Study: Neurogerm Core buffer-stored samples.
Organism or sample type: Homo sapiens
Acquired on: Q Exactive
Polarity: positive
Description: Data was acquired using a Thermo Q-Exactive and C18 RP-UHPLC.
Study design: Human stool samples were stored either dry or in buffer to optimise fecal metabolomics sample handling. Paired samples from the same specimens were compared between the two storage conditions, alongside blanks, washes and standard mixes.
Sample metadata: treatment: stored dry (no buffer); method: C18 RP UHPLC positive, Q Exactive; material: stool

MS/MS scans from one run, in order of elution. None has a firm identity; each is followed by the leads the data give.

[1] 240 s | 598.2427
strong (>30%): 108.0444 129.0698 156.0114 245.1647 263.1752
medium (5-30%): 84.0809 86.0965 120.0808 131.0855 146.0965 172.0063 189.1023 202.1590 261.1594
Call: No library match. Tentative formulas, best first: C27H40N3O10S+ 0.16. Fragments with one fitting formula: 146.0965 C10H12N+, 131.0855 C10H11+, 129.0698 C10H9+, 120.0808 C8H10N+, 108.0444 C6H6NO+, 86.0965 C5H12N+, 84.0809 C5H10N+. Often a marker: 86.0965 (leucine or isoleucine immonium), 84.0809 (lysine or pipecolate immonium); isomers are possible.

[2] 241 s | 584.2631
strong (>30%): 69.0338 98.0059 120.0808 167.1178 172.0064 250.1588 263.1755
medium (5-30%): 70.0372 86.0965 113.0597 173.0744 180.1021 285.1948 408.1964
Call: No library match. No formula scored well. Fragments with one fitting formula: 167.1178 C9H15N2O+, 120.0808 C8H10N+, 113.0597 C6H9O2+, 86.0965 C5H12N+, 69.0338 C4H5O+. Often a marker: 120.0808 (phenylalanine immonium), 86.0965 (leucine or isoleucine immonium); isomers are possible.

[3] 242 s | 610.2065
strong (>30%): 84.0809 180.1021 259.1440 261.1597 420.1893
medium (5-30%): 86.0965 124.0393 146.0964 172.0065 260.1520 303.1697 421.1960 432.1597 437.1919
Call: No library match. Tentative formulas, best first: C27H36N3O11S+ 0.12. Fragments with one fitting formula: 146.0964 C10H12N+, 124.0393 C6H6NO2+, 86.0965 C5H12N+, 84.0809 C5H10N+. Often a marker: 84.0809 (lysine or pipecolate immonium); isomers are possible.
